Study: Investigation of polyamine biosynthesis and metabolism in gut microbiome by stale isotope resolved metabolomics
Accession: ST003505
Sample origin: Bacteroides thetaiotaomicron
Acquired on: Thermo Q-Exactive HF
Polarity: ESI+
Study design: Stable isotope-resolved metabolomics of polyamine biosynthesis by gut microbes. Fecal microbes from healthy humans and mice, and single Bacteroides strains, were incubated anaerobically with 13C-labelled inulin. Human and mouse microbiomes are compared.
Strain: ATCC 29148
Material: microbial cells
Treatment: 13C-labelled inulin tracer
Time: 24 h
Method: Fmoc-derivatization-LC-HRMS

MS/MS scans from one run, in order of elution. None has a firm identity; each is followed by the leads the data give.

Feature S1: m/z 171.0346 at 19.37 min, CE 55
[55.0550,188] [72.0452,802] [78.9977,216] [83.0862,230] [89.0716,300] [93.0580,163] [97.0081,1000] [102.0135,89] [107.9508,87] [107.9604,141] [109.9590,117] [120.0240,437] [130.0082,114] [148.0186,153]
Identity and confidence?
Formula: undetermined. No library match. The spectrum may be mixed.

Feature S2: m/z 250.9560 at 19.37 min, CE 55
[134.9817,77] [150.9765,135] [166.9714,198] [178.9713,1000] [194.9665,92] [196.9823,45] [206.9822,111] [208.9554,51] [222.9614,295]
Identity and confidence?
Likely inorganic or metal-containing ion. Estimated probability 0.80.

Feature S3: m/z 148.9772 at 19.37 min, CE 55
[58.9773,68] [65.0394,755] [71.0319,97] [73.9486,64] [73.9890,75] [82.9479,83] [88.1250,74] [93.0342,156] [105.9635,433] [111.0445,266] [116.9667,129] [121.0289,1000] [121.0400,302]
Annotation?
Formula: undetermined. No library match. The spectrum may be mixed.

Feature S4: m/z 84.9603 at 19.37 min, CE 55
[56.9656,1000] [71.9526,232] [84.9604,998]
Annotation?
Likely inorganic or metal-containing ion. Estimated probability 0.80.

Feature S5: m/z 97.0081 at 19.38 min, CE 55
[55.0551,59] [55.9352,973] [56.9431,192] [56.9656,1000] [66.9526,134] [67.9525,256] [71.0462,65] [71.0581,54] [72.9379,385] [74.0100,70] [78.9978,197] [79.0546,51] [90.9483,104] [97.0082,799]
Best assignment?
Likely inorganic or metal-containing ion. Estimated probability 0.80.

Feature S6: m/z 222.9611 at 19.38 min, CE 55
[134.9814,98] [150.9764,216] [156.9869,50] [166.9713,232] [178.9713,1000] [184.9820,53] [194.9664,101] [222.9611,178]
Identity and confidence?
Likely inorganic or metal-containing ion. Estimated probability 0.80.

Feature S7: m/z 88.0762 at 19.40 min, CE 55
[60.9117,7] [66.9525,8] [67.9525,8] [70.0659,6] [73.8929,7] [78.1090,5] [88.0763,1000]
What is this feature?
Best ion formula, uncertain: C4H10NO+.

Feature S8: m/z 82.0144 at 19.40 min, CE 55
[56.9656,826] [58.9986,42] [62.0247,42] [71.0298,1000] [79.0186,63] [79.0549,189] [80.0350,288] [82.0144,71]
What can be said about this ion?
Formula: undetermined. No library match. The spectrum may be mixed.

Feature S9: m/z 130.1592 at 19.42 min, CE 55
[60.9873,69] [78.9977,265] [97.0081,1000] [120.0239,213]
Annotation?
Best ion formula, uncertain: C8H20N+. Much of the strong signal is not assigned to this ion. The spectrum may be mixed.

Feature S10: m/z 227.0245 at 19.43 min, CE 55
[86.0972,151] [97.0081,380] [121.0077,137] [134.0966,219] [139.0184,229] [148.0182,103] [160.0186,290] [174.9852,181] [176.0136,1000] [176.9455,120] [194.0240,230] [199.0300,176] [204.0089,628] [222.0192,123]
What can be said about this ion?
Losses from the precursor: CO to 199.0300. Formula: undetermined. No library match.

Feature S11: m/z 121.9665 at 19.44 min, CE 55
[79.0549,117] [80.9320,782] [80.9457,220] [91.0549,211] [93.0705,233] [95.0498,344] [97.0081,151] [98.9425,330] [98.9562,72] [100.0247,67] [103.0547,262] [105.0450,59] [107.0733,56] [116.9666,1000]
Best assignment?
Formula: undetermined. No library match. The spectrum may be mixed.

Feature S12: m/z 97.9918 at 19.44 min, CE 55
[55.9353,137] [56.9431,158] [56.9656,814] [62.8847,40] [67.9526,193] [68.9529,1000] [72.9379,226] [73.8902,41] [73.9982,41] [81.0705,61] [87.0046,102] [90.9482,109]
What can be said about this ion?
Likely inorganic or metal-containing ion. Estimated probability 0.80. The spectrum may be mixed.

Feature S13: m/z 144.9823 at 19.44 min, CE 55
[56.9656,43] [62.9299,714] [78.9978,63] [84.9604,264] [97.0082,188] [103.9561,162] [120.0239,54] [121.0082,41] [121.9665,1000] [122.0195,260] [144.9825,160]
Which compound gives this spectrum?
Likely inorganic or metal-containing ion. Estimated probability 0.80.

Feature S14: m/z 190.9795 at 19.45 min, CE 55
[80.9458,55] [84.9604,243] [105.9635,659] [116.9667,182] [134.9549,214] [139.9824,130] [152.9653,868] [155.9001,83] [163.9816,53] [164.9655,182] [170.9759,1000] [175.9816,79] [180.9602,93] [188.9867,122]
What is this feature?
Likely inorganic or metal-containing ion. Estimated probability 0.80.

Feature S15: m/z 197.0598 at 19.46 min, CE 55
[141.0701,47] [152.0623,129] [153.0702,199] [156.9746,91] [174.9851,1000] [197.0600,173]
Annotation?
C13H9O2+; most likely C13H8O2 as [M+H]+. No structure assigned. Much of the strong signal is not assigned to this ion.
